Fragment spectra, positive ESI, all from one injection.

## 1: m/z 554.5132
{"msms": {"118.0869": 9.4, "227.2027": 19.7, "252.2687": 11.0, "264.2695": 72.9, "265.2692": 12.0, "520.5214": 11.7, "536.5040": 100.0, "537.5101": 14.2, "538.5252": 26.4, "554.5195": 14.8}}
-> Probably Cer 34:1;O3, C34H67NO4, as [M+H]+. Confidence 0.75. RT = 9.3 min.
Peak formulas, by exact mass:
554.5195 precursor
536.5040 C34H66NO3+ loss of H2O
264.2695 C18H34N+
252.2687 C17H34N+
118.0869 C5H12NO2+

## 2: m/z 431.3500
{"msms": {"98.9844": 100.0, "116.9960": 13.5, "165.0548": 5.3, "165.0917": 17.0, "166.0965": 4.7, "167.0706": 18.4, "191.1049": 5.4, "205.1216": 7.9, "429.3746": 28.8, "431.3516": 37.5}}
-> Tentative composition C28H47O3+. This scan alone may not settle the call. Much of the strong signal is not assigned to this ion. RT = 9.2 min

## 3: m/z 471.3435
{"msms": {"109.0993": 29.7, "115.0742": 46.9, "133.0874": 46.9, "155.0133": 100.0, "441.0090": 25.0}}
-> Tentative composition C30H47O4+. This scan alone may not settle the call. Confidence 0.68. RT = 10.0 min.
Peak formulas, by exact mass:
115.0742 C6H11O2+

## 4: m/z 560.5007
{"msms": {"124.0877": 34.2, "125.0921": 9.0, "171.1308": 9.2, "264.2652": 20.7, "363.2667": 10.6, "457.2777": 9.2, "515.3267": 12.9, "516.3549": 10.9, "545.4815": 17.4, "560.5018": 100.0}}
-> Tentative composition C36H66NO3+. This scan alone may not settle the call. RT = 9.9 min

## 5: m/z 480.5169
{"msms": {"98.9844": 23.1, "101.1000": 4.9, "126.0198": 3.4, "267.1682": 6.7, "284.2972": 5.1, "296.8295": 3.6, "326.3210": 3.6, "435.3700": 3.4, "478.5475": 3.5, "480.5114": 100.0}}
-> Tentative composition C32H66NO+. This scan alone may not settle the call. RT = 9.5 min

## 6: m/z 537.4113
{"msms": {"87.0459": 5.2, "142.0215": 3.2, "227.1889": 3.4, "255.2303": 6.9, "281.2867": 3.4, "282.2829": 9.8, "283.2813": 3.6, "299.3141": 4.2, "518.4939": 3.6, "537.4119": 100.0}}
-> Tentative composition C30H58NaO6+. Another ion of the same compound would help confirm this. RT = 9.3 min

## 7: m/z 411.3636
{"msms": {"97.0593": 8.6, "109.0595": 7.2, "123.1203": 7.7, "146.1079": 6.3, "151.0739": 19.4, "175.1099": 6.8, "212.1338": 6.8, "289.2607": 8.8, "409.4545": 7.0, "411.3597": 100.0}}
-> Tentative composition C29H47O+. This scan alone may not settle the call. RT = 9.4 min

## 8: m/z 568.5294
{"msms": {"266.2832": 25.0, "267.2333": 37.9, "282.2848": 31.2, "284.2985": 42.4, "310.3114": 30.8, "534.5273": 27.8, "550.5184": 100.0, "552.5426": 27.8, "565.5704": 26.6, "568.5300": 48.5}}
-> A weak lead: Cer 35:1;O3, C35H69NO4, [M+H]+. RT = 9.5 min

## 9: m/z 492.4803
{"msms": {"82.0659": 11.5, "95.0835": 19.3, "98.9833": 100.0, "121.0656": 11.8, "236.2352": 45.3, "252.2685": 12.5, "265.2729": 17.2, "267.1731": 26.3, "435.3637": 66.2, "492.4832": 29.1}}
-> Tentative composition C32H62NO2+. This scan alone may not settle the call. Much of the strong signal is not assigned to this ion. RT = 9.3 min

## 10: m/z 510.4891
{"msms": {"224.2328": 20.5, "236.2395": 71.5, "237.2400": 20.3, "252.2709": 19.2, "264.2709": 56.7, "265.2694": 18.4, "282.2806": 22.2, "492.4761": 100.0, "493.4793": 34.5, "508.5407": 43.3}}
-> Ion formula C32H64NO3+; adduct and structure open. This scan alone may not settle the call. RT = 9.3 min

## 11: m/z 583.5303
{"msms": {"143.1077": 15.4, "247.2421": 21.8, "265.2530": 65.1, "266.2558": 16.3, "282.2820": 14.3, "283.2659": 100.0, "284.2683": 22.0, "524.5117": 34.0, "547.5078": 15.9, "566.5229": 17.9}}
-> Tentative composition C36H71O5+. RT = 9.6 min

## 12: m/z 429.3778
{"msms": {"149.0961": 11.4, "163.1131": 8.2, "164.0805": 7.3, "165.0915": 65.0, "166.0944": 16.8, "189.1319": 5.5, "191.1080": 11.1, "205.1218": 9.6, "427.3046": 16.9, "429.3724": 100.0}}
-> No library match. Formula: undetermined. By mass alone: 165.0915 C10H13O2+, 149.0961 C10H13O+. RT = 9.7 min

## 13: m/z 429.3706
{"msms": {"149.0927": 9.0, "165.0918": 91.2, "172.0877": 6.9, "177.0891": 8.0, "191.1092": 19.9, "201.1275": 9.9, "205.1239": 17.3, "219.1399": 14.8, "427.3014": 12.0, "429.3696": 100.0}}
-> Ion formula C29H49O2+; adduct and structure open. This scan alone may not settle the call. RT = 9.3 min

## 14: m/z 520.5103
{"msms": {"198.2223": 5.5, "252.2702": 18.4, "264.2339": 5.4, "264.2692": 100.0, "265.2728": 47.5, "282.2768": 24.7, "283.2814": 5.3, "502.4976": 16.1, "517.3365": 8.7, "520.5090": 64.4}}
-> Ion formula C34H66NO2+; adduct and structure open. Likely class: Sphingolipids. This scan alone may not settle the call. Confidence 0.97. RT = 9.9 min.
Peak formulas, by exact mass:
520.5090 precursor
502.4976 C34H64NO+ loss of H2O
282.2768 C18H36NO+
264.2692 C18H34N+
198.2223 C13H28N+

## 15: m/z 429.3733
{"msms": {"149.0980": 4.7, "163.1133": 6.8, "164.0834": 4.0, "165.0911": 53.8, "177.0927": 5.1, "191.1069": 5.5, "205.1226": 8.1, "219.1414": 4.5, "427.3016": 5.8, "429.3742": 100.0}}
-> Likely formula C29H48O2 ([M+H]+, ion C29H49O2+). Likely class: Prenol lipids. Confidence 0.71. RT = 9.7 min.
Candidates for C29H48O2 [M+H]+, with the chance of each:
30% C=C(C)CCCC(C)CCCC(C)CCCC1(C)CCc2c(C)c(O)c(C)c(C)c2O1
3% C=C(C)C(CCC(C)CCCC(C)C)CCC1(C)CCc2c(C)c(O)c(C)c(C)c2O1
67% none of these
Peak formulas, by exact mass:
429.3742 precursor
205.1226 C13H17O2+
191.1069 C12H15O2+
165.0911 C10H13O2+

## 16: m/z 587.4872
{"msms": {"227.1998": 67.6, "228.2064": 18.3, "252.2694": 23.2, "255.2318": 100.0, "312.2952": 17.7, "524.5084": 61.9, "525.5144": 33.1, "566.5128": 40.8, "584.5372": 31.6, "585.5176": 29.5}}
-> Tentative composition C34H67O7+. Much of the strong signal is not assigned to this ion. RT = 9.7 min

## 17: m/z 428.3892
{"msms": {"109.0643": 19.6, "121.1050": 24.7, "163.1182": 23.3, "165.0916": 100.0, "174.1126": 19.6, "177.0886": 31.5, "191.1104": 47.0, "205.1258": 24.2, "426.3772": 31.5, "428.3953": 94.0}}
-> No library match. Formula: undetermined. By mass alone: 174.1126 C8H16NO3+, 165.0916 C10H13O2+. RT = 9.5 min

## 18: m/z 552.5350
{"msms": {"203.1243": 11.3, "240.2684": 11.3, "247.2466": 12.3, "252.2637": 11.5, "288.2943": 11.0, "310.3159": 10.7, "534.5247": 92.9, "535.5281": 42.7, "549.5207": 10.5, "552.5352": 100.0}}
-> Probably Cer 35:1;O2, C35H69NO3, as [M+H]+. Confidence 0.75. RT = 9.9 min.
Peak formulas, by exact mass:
552.5352 precursor
534.5247 C35H68NO2+ loss of H2O
240.2684 C16H34N+

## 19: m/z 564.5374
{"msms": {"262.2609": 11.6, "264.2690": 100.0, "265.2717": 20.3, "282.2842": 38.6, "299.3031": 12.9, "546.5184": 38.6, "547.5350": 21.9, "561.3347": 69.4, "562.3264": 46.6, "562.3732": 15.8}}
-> Likely formula C36H69NO3 ([M+H]+, ion C36H70NO3+). Much of the strong signal is not assigned to this ion. RT = 10.0 min

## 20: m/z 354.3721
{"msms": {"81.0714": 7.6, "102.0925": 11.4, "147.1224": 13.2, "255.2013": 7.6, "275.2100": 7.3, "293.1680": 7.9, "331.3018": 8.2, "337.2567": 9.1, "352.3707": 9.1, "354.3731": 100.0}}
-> Tentative composition C23H48NO+. This scan alone may not settle the call. RT = 9.5 min

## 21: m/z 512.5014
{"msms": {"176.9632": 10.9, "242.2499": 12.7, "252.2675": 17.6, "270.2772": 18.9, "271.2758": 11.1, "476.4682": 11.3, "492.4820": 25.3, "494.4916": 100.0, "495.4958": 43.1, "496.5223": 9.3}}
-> Tentative composition C32H66NO3+. Confidence 0.60. RT = 9.4 min.
Peak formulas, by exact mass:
494.4916 C32H64NO2+ loss of H2O
270.2772 C17H36NO+
252.2675 C17H34N+

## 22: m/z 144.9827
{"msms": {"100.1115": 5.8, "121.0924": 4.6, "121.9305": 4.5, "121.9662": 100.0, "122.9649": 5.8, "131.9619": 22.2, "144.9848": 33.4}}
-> Reads as inorganic or metal-containing ion. Confidence 0.80. RT = 10.0 min

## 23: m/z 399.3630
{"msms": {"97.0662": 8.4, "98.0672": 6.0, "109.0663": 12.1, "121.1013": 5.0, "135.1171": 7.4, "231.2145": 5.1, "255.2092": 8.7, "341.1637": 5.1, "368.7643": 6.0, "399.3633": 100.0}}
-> Tentative composition C28H47O+. RT = 9.6 min

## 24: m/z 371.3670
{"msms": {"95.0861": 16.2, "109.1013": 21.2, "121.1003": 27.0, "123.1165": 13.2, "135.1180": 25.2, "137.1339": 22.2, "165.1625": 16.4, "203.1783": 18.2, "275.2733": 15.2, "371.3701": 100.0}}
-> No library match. Formula: undetermined. By mass alone: 123.1165 C9H15+, 121.1003 C9H13+, 109.1013 C8H13+, 95.0861 C7H11+. RT = 9.9 min

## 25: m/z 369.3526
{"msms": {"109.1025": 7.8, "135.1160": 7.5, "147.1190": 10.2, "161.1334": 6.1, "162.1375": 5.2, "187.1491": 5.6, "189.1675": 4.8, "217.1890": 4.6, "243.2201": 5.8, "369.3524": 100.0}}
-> Tentative composition C27H45+. RT = 9.6 min

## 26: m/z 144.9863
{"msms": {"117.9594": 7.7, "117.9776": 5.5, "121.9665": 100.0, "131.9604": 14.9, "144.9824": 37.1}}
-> Reads as inorganic or metal-containing ion. This scan alone may not settle the call. Confidence 0.60. RT = 10.1 min

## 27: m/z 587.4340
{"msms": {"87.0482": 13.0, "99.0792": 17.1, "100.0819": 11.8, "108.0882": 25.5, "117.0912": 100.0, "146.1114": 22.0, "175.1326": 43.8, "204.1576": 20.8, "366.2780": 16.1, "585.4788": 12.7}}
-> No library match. Formula: undetermined. By mass alone: 117.0912 C6H13O2+. RT = 9.4 min

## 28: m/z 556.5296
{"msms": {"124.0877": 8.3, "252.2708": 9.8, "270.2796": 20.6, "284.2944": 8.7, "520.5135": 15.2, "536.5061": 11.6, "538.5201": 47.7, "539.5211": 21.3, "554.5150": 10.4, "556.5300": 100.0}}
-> Likely formula C34H69NO4 ([M+H]+, ion C34H70NO4+). RT = 9.3 min

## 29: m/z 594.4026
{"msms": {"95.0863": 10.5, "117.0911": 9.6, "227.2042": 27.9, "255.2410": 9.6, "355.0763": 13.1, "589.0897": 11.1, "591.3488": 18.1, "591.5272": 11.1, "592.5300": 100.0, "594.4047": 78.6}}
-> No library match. Formula: undetermined. By mass alone: 117.0911 C6H13O2+, 95.0863 C7H11+. RT = 9.6 min

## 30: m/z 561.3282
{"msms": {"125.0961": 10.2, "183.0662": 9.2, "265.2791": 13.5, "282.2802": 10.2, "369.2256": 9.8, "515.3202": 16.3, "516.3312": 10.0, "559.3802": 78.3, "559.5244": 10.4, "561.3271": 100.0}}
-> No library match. Formula: undetermined. Neutral losses: CH2O2 to 515.3202. By mass alone: 125.0961 C8H13O+. RT = 10.0 min

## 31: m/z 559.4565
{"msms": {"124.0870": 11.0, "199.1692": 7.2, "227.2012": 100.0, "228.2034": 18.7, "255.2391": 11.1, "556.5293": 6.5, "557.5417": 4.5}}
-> Likely formula C32H62O7 ([M+H]+, ion C32H63O7+). This scan alone may not settle the call. Confidence 0.84. RT = 9.3 min.
Candidates, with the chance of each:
38% CCCCCCCCCCCC(=O)OCCOCCOCCOCCOC(=O)CCCCCCCCCCC as [M+H]+
10% CCCCCCCCCCCC(=O)OCCOCCOCCOCCOCCOCCOCCCCCCCC as [M+H-H2O]+
52% none of these
Peak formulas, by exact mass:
227.2012 C14H27O2+
199.1692 C12H23O2+

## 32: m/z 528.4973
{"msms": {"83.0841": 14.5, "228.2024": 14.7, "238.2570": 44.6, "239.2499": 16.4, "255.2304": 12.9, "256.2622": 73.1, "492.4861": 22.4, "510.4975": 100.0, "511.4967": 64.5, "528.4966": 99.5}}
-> Ion formula C32H66NO4+; adduct and structure open. RT = 9.2 min

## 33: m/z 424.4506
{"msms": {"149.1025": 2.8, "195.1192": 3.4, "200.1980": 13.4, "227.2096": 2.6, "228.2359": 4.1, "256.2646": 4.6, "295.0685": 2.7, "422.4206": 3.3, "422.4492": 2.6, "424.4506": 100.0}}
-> Tentative composition C28H58NO+. This scan alone may not settle the call. RT = 9.9 min

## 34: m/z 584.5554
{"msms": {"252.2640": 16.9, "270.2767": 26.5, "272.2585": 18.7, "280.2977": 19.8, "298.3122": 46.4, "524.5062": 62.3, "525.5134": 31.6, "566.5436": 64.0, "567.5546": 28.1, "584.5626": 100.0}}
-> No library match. Formula: undetermined. Neutral losses: H2O to 566.5436. RT = 9.9 min

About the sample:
Organism or sample type: Homo sapiens
MS platform: maXis impact HD
Preparation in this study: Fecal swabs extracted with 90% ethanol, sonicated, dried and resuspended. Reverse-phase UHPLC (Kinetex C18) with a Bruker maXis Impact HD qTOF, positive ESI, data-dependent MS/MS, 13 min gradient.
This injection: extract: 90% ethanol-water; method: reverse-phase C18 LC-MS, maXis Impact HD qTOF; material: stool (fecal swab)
Title: American Gut Phase 1 - Metabolomics
Tags: human, stool, fecal, metabolome
